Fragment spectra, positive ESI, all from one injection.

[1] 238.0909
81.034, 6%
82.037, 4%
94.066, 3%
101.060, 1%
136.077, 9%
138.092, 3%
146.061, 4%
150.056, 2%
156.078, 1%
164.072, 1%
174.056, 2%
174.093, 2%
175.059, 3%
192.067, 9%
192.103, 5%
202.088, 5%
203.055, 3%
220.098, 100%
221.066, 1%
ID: Likely calcium adduct ion: CaC6H20N3O2S+. Collision energy 30.

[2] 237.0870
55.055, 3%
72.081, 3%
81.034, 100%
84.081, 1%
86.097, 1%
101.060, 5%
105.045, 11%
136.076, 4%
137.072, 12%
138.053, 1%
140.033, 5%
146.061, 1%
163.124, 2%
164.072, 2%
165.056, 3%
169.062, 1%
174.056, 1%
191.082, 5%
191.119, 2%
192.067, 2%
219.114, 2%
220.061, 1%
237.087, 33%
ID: Best ion formula, uncertain: C11H13N2O4+. This scan alone may not settle the call. Collision energy 30.
Annotated peaks: 81.034: C5H5O+ | 101.060: C5H9O2+ | 105.045: C6H5N2+ | 136.076: C8H10NO+ | 137.072: C7H9N2O+ | 191.082: C10H11N2O2+ | 237.087: precursor

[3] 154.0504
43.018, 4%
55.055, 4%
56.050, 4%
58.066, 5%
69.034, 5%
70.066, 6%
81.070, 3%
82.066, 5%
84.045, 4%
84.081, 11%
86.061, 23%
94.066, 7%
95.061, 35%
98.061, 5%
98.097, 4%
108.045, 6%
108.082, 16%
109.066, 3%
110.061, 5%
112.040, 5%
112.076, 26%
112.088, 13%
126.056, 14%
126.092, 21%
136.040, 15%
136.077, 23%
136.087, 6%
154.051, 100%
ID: C7H8NO3+; most likely C7H7NO3 as [M+H]+. No structure assigned. Collision energy 40.

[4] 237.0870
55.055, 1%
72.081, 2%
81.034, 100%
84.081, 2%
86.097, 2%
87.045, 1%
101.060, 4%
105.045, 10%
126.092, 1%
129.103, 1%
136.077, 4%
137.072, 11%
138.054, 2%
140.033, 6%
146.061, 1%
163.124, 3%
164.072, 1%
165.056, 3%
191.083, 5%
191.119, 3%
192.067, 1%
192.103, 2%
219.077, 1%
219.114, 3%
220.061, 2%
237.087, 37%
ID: Best ion formula, uncertain: C11H13N2O4+. This scan alone may not settle the call. Collision energy 30.
Annotated peaks: 81.034: C5H5O+ | 101.060: C5H9O2+ | 105.045: C6H5N2+ | 137.072: C7H9N2O+ | 191.083: C10H11N2O2+ | 237.087: precursor

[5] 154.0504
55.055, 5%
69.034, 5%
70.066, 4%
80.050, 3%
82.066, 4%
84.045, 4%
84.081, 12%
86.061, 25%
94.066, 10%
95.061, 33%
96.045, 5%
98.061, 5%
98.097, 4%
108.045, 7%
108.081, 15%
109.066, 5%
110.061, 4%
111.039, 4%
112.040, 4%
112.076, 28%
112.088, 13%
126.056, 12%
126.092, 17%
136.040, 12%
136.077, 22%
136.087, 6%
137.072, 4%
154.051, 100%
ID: C7H8NO3+; most likely C7H7NO3 as [M+H]+. No structure assigned. Collision energy 40.

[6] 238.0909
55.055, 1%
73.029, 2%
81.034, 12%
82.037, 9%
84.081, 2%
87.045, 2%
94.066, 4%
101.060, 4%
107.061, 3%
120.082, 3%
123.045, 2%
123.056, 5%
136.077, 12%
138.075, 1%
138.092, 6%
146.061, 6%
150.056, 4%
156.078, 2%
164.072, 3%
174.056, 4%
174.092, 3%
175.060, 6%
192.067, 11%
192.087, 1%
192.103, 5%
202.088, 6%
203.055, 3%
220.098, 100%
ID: By mass alone: 138.092 C8H12NO+, 136.077 C8H10NO+, 81.034 C5H5O+. Collision energy 30.

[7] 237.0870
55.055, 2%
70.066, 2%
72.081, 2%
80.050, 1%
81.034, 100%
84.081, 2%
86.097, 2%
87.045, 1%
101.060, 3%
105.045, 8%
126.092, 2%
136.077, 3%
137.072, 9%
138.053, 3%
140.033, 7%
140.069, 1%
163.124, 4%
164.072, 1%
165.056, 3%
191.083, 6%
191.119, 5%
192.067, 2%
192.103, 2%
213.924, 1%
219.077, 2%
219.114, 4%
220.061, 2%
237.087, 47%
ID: Best ion formula, uncertain: C11H13N2O4+. This scan alone may not settle the call. Collision energy 30.
Annotated peaks: 81.034: C5H5O+ | 105.045: C6H5N2+ | 137.072: C7H9N2O+ | 191.083: C10H11N2O2+ | 237.087: precursor

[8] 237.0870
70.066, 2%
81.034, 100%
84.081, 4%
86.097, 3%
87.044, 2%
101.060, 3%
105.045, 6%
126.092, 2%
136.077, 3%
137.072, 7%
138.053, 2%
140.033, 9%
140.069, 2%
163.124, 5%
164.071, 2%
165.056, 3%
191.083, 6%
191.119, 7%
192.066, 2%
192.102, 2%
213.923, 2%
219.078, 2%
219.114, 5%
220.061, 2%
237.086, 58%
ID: Best ion formula, uncertain: C11H13N2O4+. This scan alone may not settle the call. Collision energy 30.
Annotated peaks: 81.034: C5H5O+ | 105.045: C6H5N2+ | 137.072: C7H9N2O+ | 191.083: C10H11N2O2+ | 237.086: precursor

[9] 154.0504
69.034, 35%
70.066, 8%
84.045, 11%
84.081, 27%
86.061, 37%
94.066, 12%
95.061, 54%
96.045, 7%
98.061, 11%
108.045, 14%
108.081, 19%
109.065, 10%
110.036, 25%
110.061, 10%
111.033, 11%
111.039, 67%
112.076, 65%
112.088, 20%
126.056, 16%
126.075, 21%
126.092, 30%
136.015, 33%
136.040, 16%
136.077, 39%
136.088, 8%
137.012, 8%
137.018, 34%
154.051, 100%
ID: Precursor loses H2O to 136.040, CO to 126.056, CO2 to 110.061, CH2O2 to 108.045. By mass alone: 126.056 C6H8NO2+, 110.061 C6H8NO+, 110.036 C4H4N3O+, 108.045 C6H6NO+, 98.061 C5H8NO+, 96.045 C5H6NO+, 94.066 C6H8N+, 84.045 C4H6NO+, 69.034 C4H5O+. Often a marker: 84.045 (glutamate or glutamine fragment); isomers are possible. Collision energy 40.

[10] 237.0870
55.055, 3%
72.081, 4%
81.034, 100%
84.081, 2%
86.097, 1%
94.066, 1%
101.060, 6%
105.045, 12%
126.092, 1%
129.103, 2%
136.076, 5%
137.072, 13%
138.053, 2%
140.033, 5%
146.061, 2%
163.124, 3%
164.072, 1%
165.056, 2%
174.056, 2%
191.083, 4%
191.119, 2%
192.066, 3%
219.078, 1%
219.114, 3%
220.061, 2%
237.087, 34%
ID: Best ion formula, uncertain: C11H13N2O4+. This scan alone may not settle the call. Collision energy 30.
Annotated peaks: 81.034: C5H5O+ | 101.060: C5H9O2+ | 105.045: C6H5N2+ | 136.076: C8H10NO+ | 137.072: C7H9N2O+ | 191.083: C10H11N2O2+ | 237.087: precursor

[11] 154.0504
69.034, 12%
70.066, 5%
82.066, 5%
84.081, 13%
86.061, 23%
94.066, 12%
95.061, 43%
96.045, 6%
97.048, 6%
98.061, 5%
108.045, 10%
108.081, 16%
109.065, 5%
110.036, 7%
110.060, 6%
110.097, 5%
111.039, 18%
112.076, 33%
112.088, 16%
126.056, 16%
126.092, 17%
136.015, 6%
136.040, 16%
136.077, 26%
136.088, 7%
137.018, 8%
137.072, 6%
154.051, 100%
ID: Precursor loses H2O to 136.040, CO to 126.056, CO2 to 110.060, CH2O2 to 108.045. By mass alone: 126.056 C6H8NO2+, 110.060 C6H8NO+, 110.036 C4H4N3O+, 108.045 C6H6NO+, 98.061 C5H8NO+, 96.045 C5H6NO+, 94.066 C6H8N+, 82.066 C5H8N+, 69.034 C4H5O+. Collision energy 40.

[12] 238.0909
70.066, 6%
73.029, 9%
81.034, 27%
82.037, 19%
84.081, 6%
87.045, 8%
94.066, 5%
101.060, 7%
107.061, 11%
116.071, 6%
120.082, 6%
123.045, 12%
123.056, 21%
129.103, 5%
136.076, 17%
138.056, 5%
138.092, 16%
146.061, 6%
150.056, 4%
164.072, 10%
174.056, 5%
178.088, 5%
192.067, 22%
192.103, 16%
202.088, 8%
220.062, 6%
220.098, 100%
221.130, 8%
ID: By mass alone: 138.092 C8H12NO+, 136.076 C8H10NO+, 123.045 C7H7O2+, 120.082 C8H10N+, 116.071 C5H10NO2+, 101.060 C5H9O2+, 87.045 C4H7O2+, 84.081 C5H10N+, 81.034 C5H5O+, 73.029 C3H5O2+, 70.066 C4H8N+. Often a marker: 136.076 (tyrosine immonium); isomers are possible. Collision energy 30.

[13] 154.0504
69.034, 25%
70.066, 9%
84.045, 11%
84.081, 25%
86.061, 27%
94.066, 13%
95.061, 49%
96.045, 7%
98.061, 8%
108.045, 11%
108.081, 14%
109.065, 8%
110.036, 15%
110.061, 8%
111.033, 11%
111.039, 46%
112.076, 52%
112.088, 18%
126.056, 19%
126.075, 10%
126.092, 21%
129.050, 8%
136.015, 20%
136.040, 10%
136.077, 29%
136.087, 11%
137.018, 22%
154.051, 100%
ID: Precursor loses H2O to 136.040, CO to 126.056, CO2 to 110.061, CH2O2 to 108.045. By mass alone: 126.056 C6H8NO2+, 110.061 C6H8NO+, 110.036 C4H4N3O+, 108.045 C6H6NO+, 98.061 C5H8NO+, 96.045 C5H6NO+, 94.066 C6H8N+, 84.045 C4H6NO+, 69.034 C4H5O+. Often a marker: 84.045 (glutamate or glutamine fragment); isomers are possible. Collision energy 40.

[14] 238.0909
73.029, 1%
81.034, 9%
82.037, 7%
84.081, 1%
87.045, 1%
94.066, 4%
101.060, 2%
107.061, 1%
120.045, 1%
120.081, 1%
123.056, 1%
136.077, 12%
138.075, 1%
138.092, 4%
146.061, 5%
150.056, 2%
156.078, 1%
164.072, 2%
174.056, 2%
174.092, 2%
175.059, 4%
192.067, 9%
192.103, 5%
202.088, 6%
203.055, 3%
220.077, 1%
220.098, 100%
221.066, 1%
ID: Likely calcium adduct ion: CaC6H20N3O2S+. Collision energy 30.

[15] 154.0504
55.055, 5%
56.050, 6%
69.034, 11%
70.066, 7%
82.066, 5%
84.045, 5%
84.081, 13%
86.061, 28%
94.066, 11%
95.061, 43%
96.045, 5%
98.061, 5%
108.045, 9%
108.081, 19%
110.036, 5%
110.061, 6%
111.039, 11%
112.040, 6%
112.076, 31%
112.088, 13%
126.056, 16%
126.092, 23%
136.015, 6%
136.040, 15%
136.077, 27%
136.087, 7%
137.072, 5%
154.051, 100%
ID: C7H8NO3+; most likely C7H7NO3 as [M+H]+. No structure assigned. Collision energy 40.

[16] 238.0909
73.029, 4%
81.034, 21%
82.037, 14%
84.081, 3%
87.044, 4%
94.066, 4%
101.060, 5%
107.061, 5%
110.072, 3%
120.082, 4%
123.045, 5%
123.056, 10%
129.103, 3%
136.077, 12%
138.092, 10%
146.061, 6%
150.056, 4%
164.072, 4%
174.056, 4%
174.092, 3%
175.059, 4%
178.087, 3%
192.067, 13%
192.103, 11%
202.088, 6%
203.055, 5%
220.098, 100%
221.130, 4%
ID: By mass alone: 138.092 C8H12NO+, 136.077 C8H10NO+, 123.045 C7H7O2+, 81.034 C5H5O+. Collision energy 30.

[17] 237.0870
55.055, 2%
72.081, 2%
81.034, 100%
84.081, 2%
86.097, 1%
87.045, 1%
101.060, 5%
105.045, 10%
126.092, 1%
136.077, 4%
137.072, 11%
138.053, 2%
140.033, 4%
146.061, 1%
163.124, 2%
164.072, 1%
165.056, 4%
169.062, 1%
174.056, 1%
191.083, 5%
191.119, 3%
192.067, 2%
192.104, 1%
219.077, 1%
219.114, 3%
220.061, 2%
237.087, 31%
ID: Best ion formula, uncertain: C11H13N2O4+. This scan alone may not settle the call. Collision energy 30.
Annotated peaks: 81.034: C5H5O+ | 101.060: C5H9O2+ | 105.045: C6H5N2+ | 137.072: C7H9N2O+ | 191.083: C10H11N2O2+ | 237.087: precursor

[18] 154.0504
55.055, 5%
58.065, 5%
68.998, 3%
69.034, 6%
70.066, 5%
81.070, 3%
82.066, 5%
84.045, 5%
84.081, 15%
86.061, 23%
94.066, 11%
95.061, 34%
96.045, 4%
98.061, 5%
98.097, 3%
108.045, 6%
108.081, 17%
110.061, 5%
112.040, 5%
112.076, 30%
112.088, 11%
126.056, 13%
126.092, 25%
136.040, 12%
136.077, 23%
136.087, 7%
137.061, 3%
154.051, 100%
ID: C7H8NO3+; most likely C7H7NO3 as [M+H]+. No structure assigned. Collision energy 40.

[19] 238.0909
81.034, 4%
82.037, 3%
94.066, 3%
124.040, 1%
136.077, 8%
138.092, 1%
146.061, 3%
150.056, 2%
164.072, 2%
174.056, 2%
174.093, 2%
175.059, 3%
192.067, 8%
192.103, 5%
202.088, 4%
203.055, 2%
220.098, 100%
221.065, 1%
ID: Likely calcium adduct ion: CaC6H20N3O2S+. Collision energy 30.

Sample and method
MS platform: Thermo Orbitrap Exploris 480
Extract: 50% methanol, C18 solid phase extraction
Material: feces
Clinical group: healthy control
Sample: condition: Control; sample source: Fecal sample; chromatography: Reversed phase; CORTECS UPLC T3 (50 x 2.1mm, 1.6um)
Project: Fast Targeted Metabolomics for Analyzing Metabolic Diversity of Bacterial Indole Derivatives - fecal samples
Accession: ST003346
